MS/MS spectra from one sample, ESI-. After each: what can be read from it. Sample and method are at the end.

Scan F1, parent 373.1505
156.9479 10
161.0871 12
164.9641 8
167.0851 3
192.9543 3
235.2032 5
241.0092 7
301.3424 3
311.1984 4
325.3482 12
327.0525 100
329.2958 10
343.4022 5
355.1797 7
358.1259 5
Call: Tentative composition C17H25O9-. This scan alone may not settle the call. Some main peaks are unassigned, so the spectrum may be mixed. Observed at 37.4 min. CE 35.

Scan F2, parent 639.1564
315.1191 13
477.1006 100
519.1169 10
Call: Tentative composition C28H31O17-. Another ion of the same compound would help confirm this. Observed at 37.2 min. CE 35.

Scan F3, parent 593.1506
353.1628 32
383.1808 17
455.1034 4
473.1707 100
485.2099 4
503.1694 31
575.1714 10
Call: Composition C27H29O15-; not identified further. This scan alone may not settle the call. Observed at 37.4 min. CE 35.

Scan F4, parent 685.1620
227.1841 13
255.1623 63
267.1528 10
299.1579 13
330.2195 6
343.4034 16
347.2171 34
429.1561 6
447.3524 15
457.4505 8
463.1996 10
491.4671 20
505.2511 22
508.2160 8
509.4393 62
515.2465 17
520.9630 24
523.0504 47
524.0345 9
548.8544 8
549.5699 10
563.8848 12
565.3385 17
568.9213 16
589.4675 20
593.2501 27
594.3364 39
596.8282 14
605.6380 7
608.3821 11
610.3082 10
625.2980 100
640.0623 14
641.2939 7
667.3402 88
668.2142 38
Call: Composition C29H33O19-; not identified further. Another ion of the same compound would help confirm this. Some main peaks are unassigned, so the spectrum may be mixed. Observed at 37.3 min. CE 35.

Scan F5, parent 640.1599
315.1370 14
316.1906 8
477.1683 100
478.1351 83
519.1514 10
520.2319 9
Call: Tentative composition C28H31O17-. The selected precursor is its M+1 isotope peak. Observed at 37.3 min. CE 35.

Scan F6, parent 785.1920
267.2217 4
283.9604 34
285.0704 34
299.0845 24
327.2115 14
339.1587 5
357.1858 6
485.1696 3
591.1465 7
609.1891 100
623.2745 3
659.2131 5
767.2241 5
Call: Tentative composition C37H37O19-. This scan alone may not settle the call. Some main peaks are unassigned, so the spectrum may be mixed. Observed at 37.5 min. CE 35.

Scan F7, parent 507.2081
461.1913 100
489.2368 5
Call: Composition C22H35O13-; not identified further. This scan alone may not settle the call. Some main peaks are unassigned, so the spectrum may be mixed. Observed at 37.3 min. CE 35.

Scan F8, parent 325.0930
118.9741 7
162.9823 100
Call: Tentative composition C15H17O8-. This scan alone may not settle the call. Some main peaks are unassigned, so the spectrum may be mixed. Observed at 37.2 min. CE 35.

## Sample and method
Listed for the study as a whole: Petroselinum crispum, blank sample
Instrument: LTQ-FT (Thermo Fisher Scientific)
Sample metadata: cultivar: Paramount; organism: Petroselinum crispum; tissue: shoot; treatment: greenhouse grown, 15N labeled
Data set: LC-MS analysis of parsley
Accession: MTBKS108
